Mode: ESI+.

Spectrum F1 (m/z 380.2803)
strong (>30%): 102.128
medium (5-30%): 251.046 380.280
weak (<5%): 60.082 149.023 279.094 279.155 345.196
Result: Small ions: 102.128 C6H16N+. Formula candidates: C22H38NO4+ (score 0.42, explains 45%). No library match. It comes off at 7 s.

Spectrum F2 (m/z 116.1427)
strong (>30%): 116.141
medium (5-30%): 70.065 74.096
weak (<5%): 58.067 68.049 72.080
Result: Mass differences fit C3H6 to 74.096. Small ions: 74.096 C4H12N+, 72.080 C4H10N+. No formula scored well. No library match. It comes off at 21 s.

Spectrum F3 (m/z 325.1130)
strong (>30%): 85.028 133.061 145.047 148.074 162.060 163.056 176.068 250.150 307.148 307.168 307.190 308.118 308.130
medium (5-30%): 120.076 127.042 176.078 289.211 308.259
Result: Mass differences fit C6H12O6 to 145.047. Small ions: 85.028 C4H5O2+. No formula scored well. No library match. It comes off at 22 s.

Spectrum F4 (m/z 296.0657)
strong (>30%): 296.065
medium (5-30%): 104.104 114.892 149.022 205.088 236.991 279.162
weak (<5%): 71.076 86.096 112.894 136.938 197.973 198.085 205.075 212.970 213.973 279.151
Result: Ion formula probably C8H20KNO6P+. Another ion of the same compound would help confirm this. It comes off at 24 s.

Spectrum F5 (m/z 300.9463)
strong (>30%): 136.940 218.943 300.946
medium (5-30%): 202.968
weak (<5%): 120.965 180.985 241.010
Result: Likely inorganic or metal-containing ion. It comes off at 25 s.

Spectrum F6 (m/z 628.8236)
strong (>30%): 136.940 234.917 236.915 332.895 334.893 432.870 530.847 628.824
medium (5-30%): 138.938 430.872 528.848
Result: Likely inorganic or metal-containing ion. It comes off at 26 s.

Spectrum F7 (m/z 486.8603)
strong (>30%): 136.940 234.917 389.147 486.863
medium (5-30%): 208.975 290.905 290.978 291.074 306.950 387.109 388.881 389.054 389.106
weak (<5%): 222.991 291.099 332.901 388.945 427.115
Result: Likely inorganic or metal-containing ion. It comes off at 28 s.

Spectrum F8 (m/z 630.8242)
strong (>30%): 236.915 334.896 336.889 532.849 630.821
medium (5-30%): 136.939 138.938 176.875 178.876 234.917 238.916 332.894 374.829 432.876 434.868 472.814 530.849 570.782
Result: Likely inorganic or metal-containing ion. It comes off at 28 s.

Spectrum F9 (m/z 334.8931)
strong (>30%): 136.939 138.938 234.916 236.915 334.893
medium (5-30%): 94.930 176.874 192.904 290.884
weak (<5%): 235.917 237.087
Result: Likely inorganic or metal-containing ion. It comes off at 29 s.

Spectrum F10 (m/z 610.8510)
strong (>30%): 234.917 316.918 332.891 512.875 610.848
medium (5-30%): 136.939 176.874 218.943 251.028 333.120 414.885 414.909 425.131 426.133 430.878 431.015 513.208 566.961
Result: Likely inorganic or metal-containing ion. It comes off at 31 s.

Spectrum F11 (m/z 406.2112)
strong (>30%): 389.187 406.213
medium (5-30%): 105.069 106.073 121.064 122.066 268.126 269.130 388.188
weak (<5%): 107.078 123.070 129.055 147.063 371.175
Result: Small ions: 105.069 C8H9+. Formula candidates: C24H28N3O3+ (score 0.38, explains 69%). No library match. It comes off at 35 s.

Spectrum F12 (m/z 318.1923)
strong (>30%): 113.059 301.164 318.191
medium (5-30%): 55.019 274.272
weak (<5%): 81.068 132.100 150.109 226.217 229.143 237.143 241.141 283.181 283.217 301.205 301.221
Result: Mass differences fit NH3 to 301.164. Formula candidates: C15H28NO6+ (score 0.74, explains 43%). If right, neutral C15H24O6, [M+NH4]+. Under C15H28NO6+: peaks explained: 301.164 C15H25O6+, 113.059 C6H9O2+. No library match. It comes off at 37 s.

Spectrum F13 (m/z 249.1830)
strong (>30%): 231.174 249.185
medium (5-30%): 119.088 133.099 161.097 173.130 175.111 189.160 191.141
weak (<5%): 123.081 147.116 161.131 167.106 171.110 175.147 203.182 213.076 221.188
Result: Mass differences fit CO to 221.188. Small ions: 147.116 C11H15+. No formula scored well. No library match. It comes off at 39 s.

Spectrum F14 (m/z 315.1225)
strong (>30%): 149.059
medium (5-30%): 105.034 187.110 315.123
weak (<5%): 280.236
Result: Likely Diethylene glycol dibenzoate, O=C(OCCOCCOC(=O)c1ccccc1)c1ccccc1 (C18H18O5, [M+H]+). Likely class: Benzene and substituted derivatives. It comes off at 40 s.
Chance of each structure for C18H18O5 [M+H]+: Diethylene glycol dibenzoate, O=C(OCCOCCOC(=O)c1ccccc1)c1ccccc1 (0.89); not listed (0.11)
Fragment ions: 105.034 C7H5O+ benzoyl; 149.059 C9H9O2+ (*CCOC(=O)c1ccccc1); 315.123 C18H19O5+ precursor

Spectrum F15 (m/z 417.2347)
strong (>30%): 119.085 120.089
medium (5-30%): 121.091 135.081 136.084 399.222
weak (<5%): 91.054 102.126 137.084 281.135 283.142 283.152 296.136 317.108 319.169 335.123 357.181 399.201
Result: Small ions: 135.081 C9H11O+, 119.085 C9H11+. Formula candidates: C18H33N4O7+ (score 0.22, explains 73%). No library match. It comes off at 40 s.

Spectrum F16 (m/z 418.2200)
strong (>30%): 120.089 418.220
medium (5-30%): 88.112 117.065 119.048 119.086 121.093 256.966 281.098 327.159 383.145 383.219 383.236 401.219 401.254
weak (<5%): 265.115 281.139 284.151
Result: Small ions: 119.086 C9H11+, 88.112 C5H14N+. No formula scored well. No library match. It comes off at 40 s.

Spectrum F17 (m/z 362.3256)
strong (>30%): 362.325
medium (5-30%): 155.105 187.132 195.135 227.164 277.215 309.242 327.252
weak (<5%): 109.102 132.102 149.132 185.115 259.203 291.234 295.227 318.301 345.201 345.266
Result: Small ions: 149.132 C11H17+, 132.102 C6H14NO2+, 109.102 C8H13+. No formula scored well. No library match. It comes off at 42 s.

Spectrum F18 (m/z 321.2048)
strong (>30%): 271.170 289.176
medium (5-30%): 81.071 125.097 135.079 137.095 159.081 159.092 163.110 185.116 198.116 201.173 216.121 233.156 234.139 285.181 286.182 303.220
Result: No formula scored well. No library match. It comes off at 45 s.

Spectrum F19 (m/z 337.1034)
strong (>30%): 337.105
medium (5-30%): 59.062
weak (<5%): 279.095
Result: Ion formula probably C18H18NaO5+. Another ion of the same compound would help confirm this. It comes off at 45 s.

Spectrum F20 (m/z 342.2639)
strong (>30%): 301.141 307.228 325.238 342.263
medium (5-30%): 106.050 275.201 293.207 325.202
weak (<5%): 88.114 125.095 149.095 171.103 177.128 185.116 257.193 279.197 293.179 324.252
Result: Ion formula probably C19H36NO4+. Another ion of the same compound would help confirm this. It comes off at 49 s.

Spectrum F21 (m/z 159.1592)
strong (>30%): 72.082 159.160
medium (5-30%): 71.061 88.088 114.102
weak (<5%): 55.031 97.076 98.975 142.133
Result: Likely formula C7H18N4 ([M+H]+, ion C7H19N4+). Likely class: Organonitrogen compounds. It comes off at 50 s.
Chance of each structure for C7H18N4 [M+H]+: CN(C)C(=N)NCCCCN (in silico) (0.20); CCNC(=N)NCCCCN (0.07); not listed (0.73)
Fragment ions: 71.061 C3H7N2+ loss of C4H12N2; 88.088 C3H10N3+ loss of C4H9N; 114.102 C5H12N3+ loss of C2H7N; 142.133 C7H16N3+ loss of NH3; 159.160 C7H19N4+ precursor

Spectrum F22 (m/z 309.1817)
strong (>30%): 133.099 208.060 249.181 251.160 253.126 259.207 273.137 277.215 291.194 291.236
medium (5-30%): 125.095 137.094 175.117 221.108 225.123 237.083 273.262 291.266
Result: No formula scored well. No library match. It comes off at 51 s.

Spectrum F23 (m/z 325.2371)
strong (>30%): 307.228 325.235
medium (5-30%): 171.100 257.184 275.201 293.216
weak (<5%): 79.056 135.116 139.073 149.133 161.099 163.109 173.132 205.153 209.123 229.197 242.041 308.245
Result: Likely formula C19H32O4 ([M+H]+, ion C19H33O4+). It comes off at 53 s.
Fragment ions: 135.116 C10H15+; 149.133 C11H17+; 173.132 C13H17+; 275.201 C18H27O2+ loss of CH6O2; 307.228 C19H31O3+ loss of H2O; 325.235 C19H33O4+ precursor

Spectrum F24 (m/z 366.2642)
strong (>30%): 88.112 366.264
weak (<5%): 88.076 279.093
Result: Ion formula probably C21H36NO4+. It comes off at 53 s.
Chance of each structure for C21H35NO4 [M+H]+: CCCCCCCCCCCCNC(Cc1ccc(O)c(O)c1)C(=O)O (0.05); not listed (0.95)
Fragment ions: 88.112 C5H14N+; 366.264 C21H36NO4+ precursor

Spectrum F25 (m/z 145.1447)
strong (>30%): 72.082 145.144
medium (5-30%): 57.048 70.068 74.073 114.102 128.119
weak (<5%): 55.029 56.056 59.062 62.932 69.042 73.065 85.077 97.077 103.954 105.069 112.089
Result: Ion formula probably C6H17N4+. This spectrum alone may not be enough to confirm it. It comes off at 54 s.

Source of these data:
Organism: Aedes albopictus
Run details: method: QTOF positive mode; treatment: long day photoperiod (16h light:8h dark), non-diapause; time: 11 days post-oviposition; material: eggs
Data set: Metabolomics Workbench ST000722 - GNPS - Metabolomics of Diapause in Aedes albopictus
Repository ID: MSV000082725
